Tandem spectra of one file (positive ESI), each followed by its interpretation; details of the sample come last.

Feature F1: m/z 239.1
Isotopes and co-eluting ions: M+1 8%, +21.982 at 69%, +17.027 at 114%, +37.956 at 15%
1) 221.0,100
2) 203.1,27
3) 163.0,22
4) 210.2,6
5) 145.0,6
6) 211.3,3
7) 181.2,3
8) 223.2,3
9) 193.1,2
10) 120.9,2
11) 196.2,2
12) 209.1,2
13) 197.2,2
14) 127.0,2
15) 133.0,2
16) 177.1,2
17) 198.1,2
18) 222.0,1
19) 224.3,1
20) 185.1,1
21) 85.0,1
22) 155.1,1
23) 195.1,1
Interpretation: Tentative composition C9H19O7+. This spectrum alone may not be enough to confirm it. Observed at 567 s. CE 35.

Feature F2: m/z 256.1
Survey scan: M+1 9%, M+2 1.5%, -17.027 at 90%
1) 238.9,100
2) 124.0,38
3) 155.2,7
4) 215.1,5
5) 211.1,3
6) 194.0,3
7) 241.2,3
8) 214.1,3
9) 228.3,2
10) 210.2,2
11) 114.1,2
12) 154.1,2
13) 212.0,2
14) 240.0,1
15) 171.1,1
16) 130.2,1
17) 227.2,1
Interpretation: Tentative composition C9H22NO7+. This spectrum alone may not be enough to confirm it. Observed at 582 s. CE 35.

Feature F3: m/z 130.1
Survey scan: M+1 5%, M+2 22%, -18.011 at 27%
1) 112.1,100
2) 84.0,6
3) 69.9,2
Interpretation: Tentative composition C5H12N3O+. This spectrum alone may not be enough to confirm it. Observed at 590 s. CE 35.

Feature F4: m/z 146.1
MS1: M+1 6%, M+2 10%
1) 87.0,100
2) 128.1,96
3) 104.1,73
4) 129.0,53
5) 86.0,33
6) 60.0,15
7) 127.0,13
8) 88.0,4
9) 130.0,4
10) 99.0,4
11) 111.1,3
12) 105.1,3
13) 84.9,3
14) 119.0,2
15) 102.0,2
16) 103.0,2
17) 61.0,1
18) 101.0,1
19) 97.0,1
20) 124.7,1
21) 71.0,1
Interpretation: Tentative composition C5H12N3O2+. This spectrum alone may not be enough to confirm it. Observed at 599 s. CE 35.

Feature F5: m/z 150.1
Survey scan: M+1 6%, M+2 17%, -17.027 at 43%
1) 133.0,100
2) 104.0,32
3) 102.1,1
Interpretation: Tentative composition C5H12NO2S+. This spectrum alone may not be enough to confirm it. Observed at 604 s. CE 35.

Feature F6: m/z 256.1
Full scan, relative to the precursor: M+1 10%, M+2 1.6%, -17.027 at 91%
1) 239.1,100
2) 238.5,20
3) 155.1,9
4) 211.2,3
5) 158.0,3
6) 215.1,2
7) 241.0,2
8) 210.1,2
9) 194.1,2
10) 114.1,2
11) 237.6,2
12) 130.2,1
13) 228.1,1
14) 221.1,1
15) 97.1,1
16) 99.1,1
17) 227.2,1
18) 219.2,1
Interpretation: Tentative composition C9H22NO7+. This spectrum alone may not be enough to confirm it. Observed at 607 s. CE 35.

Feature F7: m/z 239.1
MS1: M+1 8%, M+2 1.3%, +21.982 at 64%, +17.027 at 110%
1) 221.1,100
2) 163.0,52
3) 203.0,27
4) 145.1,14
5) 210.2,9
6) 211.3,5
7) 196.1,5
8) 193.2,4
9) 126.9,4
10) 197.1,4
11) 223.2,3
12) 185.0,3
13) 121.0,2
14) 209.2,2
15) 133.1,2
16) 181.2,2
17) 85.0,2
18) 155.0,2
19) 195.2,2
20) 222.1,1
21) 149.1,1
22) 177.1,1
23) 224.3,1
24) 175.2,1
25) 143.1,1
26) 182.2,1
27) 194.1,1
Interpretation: Tentative composition C9H19O7+. This spectrum alone may not be enough to confirm it. Observed at 607 s. CE 35.

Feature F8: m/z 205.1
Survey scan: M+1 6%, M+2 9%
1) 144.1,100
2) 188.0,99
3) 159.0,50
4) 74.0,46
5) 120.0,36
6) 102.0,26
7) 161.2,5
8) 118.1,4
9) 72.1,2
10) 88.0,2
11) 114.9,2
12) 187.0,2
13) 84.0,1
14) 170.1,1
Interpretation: Tentative composition C7H13N2O5+. This spectrum alone may not be enough to confirm it. Observed at 610 s. CE 35.

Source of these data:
Listed for the study as a whole: Medicago truncatula, blank sample
MS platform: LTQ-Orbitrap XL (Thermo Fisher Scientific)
This injection: treatment: 15N-labeled; tissue: shoot; organism: Medicago truncatula
Project: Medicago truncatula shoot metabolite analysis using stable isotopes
